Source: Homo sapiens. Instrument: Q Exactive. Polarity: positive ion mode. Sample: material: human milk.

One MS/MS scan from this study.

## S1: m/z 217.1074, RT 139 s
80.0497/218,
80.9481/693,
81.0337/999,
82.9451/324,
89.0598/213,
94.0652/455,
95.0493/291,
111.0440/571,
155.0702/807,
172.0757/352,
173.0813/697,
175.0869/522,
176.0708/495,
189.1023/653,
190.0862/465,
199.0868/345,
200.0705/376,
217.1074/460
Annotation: Tentative composition C10H17O5+. This scan alone may not settle the call.
